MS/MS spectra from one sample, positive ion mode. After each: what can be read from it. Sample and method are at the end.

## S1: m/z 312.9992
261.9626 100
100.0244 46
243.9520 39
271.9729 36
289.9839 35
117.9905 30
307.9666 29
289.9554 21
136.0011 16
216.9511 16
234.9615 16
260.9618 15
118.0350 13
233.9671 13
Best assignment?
Likely inorganic or metal-containing ion. It comes off at 33 s.

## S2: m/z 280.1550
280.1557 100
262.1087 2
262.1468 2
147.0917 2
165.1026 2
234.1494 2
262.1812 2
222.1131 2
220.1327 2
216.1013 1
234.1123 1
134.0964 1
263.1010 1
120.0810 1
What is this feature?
Tentative composition C15H22NO4+. A better scan would help confirm this. It comes off at 39 s.
Fragment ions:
  m/z 280.1557 C15H22NO4+ precursor
  m/z 234.1494 C14H20NO2+ (CH2O2 lost)
  m/z 234.1123 C13H16NO3+ (C2H6O lost)
  m/z 222.1131 C12H16NO3+ (C3H6O lost)
  m/z 220.1327 C13H18NO2+ (C2H4O2 lost)
  m/z 216.1013 C13H14NO2+ (C2H8O2 lost)
  m/z 134.0964 C9H12N+ (C6H10O4 lost)
  m/z 120.0810 C8H10N+ (C7H12O4 lost)

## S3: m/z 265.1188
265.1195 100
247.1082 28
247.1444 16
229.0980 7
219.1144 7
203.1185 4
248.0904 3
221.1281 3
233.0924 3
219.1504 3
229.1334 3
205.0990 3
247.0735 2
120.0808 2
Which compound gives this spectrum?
Tentative composition C13H17N2O4+. It comes off at 43 s.
Fragment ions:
  m/z 265.1195 C13H17N2O4+ precursor
  m/z 247.1082 C13H15N2O3+ (H2O lost)
  m/z 233.0924 C12H13N2O3+ (CH4O lost)
  m/z 229.0980 C13H13N2O2+ (2 H2O lost)
  m/z 221.1281 C12H17N2O2+ (CO2 lost)
  m/z 203.1185 C12H15N2O+ (CH2O3 lost)
  m/z 120.0808 C8H10N+ (C5H7NO4 lost)

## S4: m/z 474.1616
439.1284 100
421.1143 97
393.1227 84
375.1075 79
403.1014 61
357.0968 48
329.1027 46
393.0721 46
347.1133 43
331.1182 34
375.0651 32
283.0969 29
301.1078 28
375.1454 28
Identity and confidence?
Tentative composition C20H28NO12+. It comes off at 44 s.
Fragment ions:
  m/z 421.1143 C20H21O10+ (2 H2O + NH3 lost)
  m/z 403.1014 C20H19O9+ (H9NO3 lost)
  m/z 375.1075 C19H19O8+ (CH9NO4 lost)
  m/z 357.0968 C19H17O7+ (CH11NO5 lost)
  m/z 347.1133 C18H19O7+ (C2H9NO5 lost)
  m/z 331.1182 C18H19O6+ (C2H9NO6 lost)
  m/z 329.1027 C18H17O6+ (C2H11NO6 lost)
  m/z 301.1078 C17H17O5+ (C3H11NO7 lost)
  m/z 283.0969 C17H15O4+ (C3H13NO8 lost)

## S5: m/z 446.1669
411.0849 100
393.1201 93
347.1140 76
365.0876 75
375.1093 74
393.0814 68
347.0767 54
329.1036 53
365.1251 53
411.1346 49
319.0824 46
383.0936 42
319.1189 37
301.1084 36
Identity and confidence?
C19H28NO11+; most likely C19H24O11 as [M+NH4]+. No structure assigned. It comes off at 44 s.

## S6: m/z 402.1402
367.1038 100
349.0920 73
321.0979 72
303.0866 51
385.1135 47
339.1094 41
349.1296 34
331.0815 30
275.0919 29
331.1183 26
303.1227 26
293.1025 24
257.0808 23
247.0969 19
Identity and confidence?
C17H24NO10+; most likely C17H20O10 as [M+NH4]+. No structure assigned. It comes off at 44 s.
Fragment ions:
  m/z 385.1135 C17H21O10+ (NH3 lost)
  m/z 349.0920 C17H17O8+ (2 H2O + NH3 lost)
  m/z 331.0815 C17H15O7+ (H9NO3 lost)
  m/z 321.0979 C16H17O7+ (CH7NO3 lost)
  m/z 303.0866 C16H15O6+ (CH9NO4 lost)
  m/z 293.1025 C15H17O6+ (C2H7NO4 lost)
  m/z 275.0919 C15H15O5+ (C2H9NO5 lost)
  m/z 257.0808 C15H13O4+ (C2H11NO6 lost)
  m/z 247.0969 C14H15O4+ (C3H9NO6 lost)

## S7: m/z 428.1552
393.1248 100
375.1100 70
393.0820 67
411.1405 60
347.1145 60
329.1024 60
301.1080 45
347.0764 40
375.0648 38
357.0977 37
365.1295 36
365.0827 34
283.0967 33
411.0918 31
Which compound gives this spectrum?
C19H26NO10+; most likely C19H22O10 as [M+NH4]+. No structure assigned. It comes off at 45 s.

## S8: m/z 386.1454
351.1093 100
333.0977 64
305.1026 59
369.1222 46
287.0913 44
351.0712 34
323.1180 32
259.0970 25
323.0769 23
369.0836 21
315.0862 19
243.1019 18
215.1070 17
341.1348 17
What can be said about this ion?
C17H24NO9+; most likely C17H20O9 as [M+NH4]+. No structure assigned. It comes off at 46 s.
Fragment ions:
  m/z 333.0977 C17H17O7+ (2 H2O + NH3 lost)
  m/z 323.0769 C15H15O8+ (C2H9NO lost)
  m/z 315.0862 C17H15O6+ (H9NO3 lost)
  m/z 305.1026 C16H17O6+ (CH7NO3 lost)
  m/z 287.0913 C16H15O5+ (CH9NO4 lost)
  m/z 259.0970 C15H15O4+ (C2H9NO5 lost)
  m/z 243.1019 C15H15O3+ (C2H9NO6 lost)
  m/z 215.1070 C14H15O2+ (C3H9NO7 lost)

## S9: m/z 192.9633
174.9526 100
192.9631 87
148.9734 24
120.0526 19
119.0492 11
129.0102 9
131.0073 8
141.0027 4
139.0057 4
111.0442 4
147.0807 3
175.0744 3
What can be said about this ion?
Neutral losses: H2O to 174.9526, CO2 to 148.9734. It comes off at 53 s.

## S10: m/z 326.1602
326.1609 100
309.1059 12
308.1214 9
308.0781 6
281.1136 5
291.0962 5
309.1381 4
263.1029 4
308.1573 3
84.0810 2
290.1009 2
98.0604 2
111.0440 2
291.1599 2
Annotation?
Tentative composition C16H24NO6+. Another ion of the same compound would help confirm this. It comes off at 62 s.

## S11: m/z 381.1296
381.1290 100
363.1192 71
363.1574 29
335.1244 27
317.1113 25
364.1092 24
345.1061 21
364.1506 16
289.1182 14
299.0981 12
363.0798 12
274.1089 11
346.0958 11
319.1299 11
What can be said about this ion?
Tentative composition C17H21N2O8+. A better scan would help confirm this. It comes off at 72 s.
Fragment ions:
  m/z 381.1290 C17H21N2O8+ precursor
  m/z 363.1192 C17H19N2O7+ (H2O lost)
  m/z 335.1244 C16H19N2O6+ (CH2O2 lost)
  m/z 319.1299 C16H19N2O5+ (CH2O3 lost)
  m/z 317.1113 C13H19NO8+•
  m/z 289.1182 C15H17N2O4+ (C2H4O4 lost)

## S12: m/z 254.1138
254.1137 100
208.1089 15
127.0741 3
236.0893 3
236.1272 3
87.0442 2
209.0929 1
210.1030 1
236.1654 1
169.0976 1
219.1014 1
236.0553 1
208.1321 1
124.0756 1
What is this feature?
Tentative composition C11H16N3O4+. It comes off at 78 s.
Fragment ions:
  m/z 254.1137 C11H16N3O4+ precursor
  m/z 209.0929 C10H13N2O3+ (CH3NO lost)
  m/z 208.1089 C10H14N3O2+ (CH2O2 lost)
  m/z 169.0976 C8H13N2O2+ (C3H3NO2 lost)
  m/z 124.0756 C7H10NO+ (C4H6N2O3 lost)
  m/z 87.0442 C4H7O2+ (C7H9N3O2 lost)

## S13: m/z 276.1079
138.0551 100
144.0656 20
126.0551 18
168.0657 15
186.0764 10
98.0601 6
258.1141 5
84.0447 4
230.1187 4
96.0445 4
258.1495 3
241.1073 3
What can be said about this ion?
[M+H-H2O]+ of C11H19NO8, probably N-Acetylmuramic Acid, CC(=O)NC1C(O)OC(CO)C(O)C1OC(C)C(=O)O. Likely class: Organooxygen compounds. It comes off at 91 s.
Structure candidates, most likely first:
  N-Acetylmuramic Acid, CC(=O)NC1C(O)OC(CO)C(O)C1OC(C)C(=O)O as [M+H-H2O]+ (75%)
  CC(O)=NC1C2OCC(O2)C(O)C1OC(C)C(=O)O as [M+H]+ (13%)
  something else (12%)
Fragment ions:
  m/z 186.0764 C8H12NO4+ (C3H6O3 lost)
  m/z 168.0657 C8H10NO3+ (C3H8O4 lost)
  m/z 144.0656 C6H10NO3+ (C5H8O4 lost)
  m/z 138.0551 C7H8NO2+ (C4H10O5 lost)
  m/z 126.0551 C6H8NO2+ (C5H10O5 lost)
  m/z 98.0601 C5H8NO+ (C6H10O6 lost)
  m/z 84.0447 C4H6NO+ (C7H12O6 lost)

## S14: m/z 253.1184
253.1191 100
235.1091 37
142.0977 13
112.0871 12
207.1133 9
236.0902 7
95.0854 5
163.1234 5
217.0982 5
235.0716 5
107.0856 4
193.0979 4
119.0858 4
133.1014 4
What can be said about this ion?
The ion is C12H17N2O4+. It comes off at 92 s.

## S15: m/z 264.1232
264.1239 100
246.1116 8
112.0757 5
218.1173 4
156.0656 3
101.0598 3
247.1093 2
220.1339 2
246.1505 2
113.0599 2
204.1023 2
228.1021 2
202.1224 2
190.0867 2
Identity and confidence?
The ion is C14H18NO4+. It comes off at 97 s.
Fragment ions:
  m/z 264.1239 C14H18NO4+ precursor
  m/z 228.1021 C14H14NO2+ (2 H2O lost)
  m/z 220.1339 C13H18NO2+ (CO2 lost)
  m/z 218.1173 C13H16NO2+ (CH2O2 lost)
  m/z 204.1023 C12H14NO2+ (C2H4O2 lost)
  m/z 202.1224 C13H16NO+ (CH2O3 lost)
  m/z 190.0867 C11H12NO2+ (C3H6O2 lost)
  m/z 156.0656 C7H10NO3+ (C7H8O lost)
  m/z 113.0599 C6H9O2+ (C8H9NO2 lost)
  m/z 112.0757 C6H10NO+ (C8H8O3 lost)
  m/z 101.0598 C5H9O2+ (C9H9NO2 lost)

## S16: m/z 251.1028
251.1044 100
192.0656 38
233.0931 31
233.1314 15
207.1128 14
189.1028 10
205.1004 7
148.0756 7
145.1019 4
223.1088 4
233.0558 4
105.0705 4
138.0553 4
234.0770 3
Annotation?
Neutral losses: H2O to 233.0931, CO to 223.1088, CO2 to 207.1128. Fragments with one fitting formula: 138.0553 C7H8NO2+. It comes off at 106 s.

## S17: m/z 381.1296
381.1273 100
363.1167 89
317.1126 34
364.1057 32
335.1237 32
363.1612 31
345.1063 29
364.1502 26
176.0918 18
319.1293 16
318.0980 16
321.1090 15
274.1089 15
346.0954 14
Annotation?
The ion is C17H21N2O8+. It comes off at 108 s.

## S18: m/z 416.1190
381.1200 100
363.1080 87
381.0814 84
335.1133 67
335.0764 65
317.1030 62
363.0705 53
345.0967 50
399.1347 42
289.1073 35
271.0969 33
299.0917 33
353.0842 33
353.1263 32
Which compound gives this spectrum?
C17H22NO11+; most likely C17H18O11 as [M+NH4]+. No structure assigned. It comes off at 111 s.
Fragment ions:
  m/z 381.0814 C17H17O10+ (H2O + NH3 lost)
  m/z 363.0705 C17H15O9+ (2 H2O + NH3 lost)
  m/z 335.0764 C16H15O8+ (CH7NO3 lost)
  m/z 289.1073 C16H17O5+ (CH5NO6 lost)
  m/z 271.0969 C16H15O4+ (CH7NO7 lost)

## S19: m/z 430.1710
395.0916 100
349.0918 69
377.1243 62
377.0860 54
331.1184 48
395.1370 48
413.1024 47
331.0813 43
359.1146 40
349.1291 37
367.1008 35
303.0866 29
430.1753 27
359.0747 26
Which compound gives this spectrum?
C19H28NO10+; most likely C19H24O10 as [M+NH4]+. No structure assigned. It comes off at 132 s.
Fragment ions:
  m/z 430.1753 C19H28NO10+ precursor
  m/z 377.1243 C19H21O8+ (2 H2O + NH3 lost)
  m/z 349.1291 C18H21O7+ (CH7NO3 lost)
  m/z 349.0918 C17H17O8+ (C2H11NO2 lost)
  m/z 331.1184 C18H19O6+ (CH9NO4 lost)
  m/z 331.0813 C17H15O7+ (C2H13NO3 lost)
  m/z 303.0866 C16H15O6+ (C3H13NO4 lost)

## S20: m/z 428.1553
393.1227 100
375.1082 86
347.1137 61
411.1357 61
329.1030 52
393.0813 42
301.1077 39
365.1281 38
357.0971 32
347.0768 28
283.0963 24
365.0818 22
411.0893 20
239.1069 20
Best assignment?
C19H26NO10+; most likely C19H22O10 as [M+NH4]+. No structure assigned. A better scan would help confirm this. It comes off at 135 s.
Fragment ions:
  m/z 375.1082 C19H19O8+ (2 H2O + NH3 lost)
  m/z 357.0971 C19H17O7+ (H9NO3 lost)
  m/z 347.1137 C18H19O7+ (CH7NO3 lost)
  m/z 347.0768 C17H15O8+ (C2H11NO2 lost)
  m/z 329.1030 C18H17O6+ (CH9NO4 lost)
  m/z 301.1077 C17H17O5+ (C2H9NO5 lost)
  m/z 283.0963 C17H15O4+ (C2H11NO6 lost)
  m/z 239.1069 C16H15O2+ (C3H11NO8 lost)

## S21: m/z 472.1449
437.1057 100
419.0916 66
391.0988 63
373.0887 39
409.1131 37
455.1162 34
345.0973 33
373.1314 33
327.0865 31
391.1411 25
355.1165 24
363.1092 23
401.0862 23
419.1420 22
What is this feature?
The ion is C20H26NO12+. It comes off at 137 s.

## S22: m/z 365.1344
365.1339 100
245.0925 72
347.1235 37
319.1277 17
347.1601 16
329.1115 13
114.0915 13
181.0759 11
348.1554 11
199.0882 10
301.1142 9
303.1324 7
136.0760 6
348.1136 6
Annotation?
C17H21N2O7+; most likely C17H20N2O7 as [M+H]+. No structure assigned. It comes off at 163 s.
Fragment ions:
  m/z 365.1339 C17H21N2O7+ precursor
  m/z 347.1235 C17H19N2O6+ (H2O lost)
  m/z 245.0925 C13H13N2O3+ (C4H8O4 lost)
  m/z 181.0759 C12H9N2+ (C5H12O7 lost)
  m/z 136.0760 C8H10NO+
  m/z 114.0915 C6H12NO+

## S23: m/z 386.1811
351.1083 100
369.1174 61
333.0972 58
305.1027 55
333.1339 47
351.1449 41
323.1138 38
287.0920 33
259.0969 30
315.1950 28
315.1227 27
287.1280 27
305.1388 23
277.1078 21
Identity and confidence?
C18H28NO8+; most likely C18H24O8 as [M+NH4]+. No structure assigned. It comes off at 168 s.
Fragment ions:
  m/z 351.1449 C18H23O7+ (H2O + NH3 lost)
  m/z 333.1339 C18H21O6+ (2 H2O + NH3 lost)
  m/z 315.1227 C18H19O5+ (H9NO3 lost)
  m/z 305.1388 C17H21O5+ (CH7NO3 lost)
  m/z 305.1027 C16H17O6+ (C2H11NO2 lost)
  m/z 287.1280 C17H19O4+ (CH9NO4 lost)
  m/z 287.0920 C16H15O5+ (C2H13NO3 lost)
  m/z 277.1078 C15H17O5+ (C3H11NO3 lost)
  m/z 259.0969 C15H15O4+ (C3H13NO4 lost)

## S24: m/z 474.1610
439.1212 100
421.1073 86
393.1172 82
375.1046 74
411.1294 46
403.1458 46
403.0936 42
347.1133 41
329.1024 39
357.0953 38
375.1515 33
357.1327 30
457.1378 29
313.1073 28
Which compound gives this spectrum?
The ion is C20H28NO12+. It comes off at 179 s.
Fragment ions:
  m/z 411.1294 C19H23O10+ (CH5NO2 lost)
  m/z 393.1172 C19H21O9+ (CH7NO3 lost)
  m/z 375.1515 C16H25NO9+•
  m/z 347.1133 C18H19O7+ (C2H9NO5 lost)
  m/z 329.1024 C18H17O6+ (C2H11NO6 lost)
  m/z 313.1073 C18H17O5+ (C2H11NO7 lost)

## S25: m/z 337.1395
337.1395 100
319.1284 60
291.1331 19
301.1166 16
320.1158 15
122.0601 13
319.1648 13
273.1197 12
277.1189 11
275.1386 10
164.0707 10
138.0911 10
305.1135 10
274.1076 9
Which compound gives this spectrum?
C16H21N2O6+; most likely C16H20N2O6 as [M+H]+. No structure assigned. It comes off at 185 s.
Fragment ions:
  m/z 337.1395 C16H21N2O6+ precursor
  m/z 319.1284 C16H19N2O5+ (H2O lost)
  m/z 305.1135 C15H17N2O5+ (CH4O lost)
  m/z 277.1189 C14H17N2O4+ (C2H4O2 lost)
  m/z 275.1386 C15H19N2O3+ (CH2O3 lost)
  m/z 274.1076 C15H16NO4+ (CH5NO2 lost)
  m/z 164.0707 C9H10NO2+ (C7H11NO4 lost)
  m/z 138.0911 C8H12NO+ (C8H9NO5 lost)
  m/z 122.0601 C7H8NO+

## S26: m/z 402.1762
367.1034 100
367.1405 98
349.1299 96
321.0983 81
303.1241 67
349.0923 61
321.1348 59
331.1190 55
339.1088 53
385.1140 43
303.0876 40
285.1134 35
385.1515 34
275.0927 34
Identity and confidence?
C18H28NO9+; most likely C18H24O9 as [M+NH4]+. No structure assigned. It comes off at 195 s.

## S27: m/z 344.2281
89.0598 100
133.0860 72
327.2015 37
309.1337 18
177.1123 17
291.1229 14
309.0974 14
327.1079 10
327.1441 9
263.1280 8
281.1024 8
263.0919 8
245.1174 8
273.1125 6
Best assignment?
Likely heptaethylene glycol, OCCOCCOCCOCCOCCOCCOCCO or a close isomer (C14H30O8, [M+NH4]+). It comes off at 204 s.
Structure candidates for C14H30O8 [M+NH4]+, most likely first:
  heptaethylene glycol, OCCOCCOCCOCCOCCOCCOCCO (15%)
  something else (85%)
Fragment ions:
  m/z 327.2015 C14H31O8+ (NH3 lost)
  m/z 177.1123 C8H17O4+ (C6H17NO4 lost)
  m/z 133.0860 C6H13O3+
  m/z 89.0598 C4H9O2+

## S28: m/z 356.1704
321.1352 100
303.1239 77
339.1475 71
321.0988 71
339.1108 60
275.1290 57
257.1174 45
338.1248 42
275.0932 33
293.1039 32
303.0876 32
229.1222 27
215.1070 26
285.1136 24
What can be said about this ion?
Tentative composition C17H26NO7+. Another ion of the same compound would help confirm this. It comes off at 209 s.

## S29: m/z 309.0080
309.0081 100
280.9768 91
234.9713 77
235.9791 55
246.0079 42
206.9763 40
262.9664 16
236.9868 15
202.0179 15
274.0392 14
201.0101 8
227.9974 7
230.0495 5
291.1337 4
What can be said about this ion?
Probably not a sample metabolite as such: iron adduct ion, FeC15H11NO3+. It comes off at 227 s.

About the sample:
Source given for the study: environmental samples
Mass spectrometer: Q Exactive
Study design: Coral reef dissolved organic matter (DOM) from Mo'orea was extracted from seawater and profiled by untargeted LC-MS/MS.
Material: seawater DOM (PPL extract)
Setting: coral reef, Mo'orea
Method: Q Exactive LC-MS/MS, PPL extract
Dataset: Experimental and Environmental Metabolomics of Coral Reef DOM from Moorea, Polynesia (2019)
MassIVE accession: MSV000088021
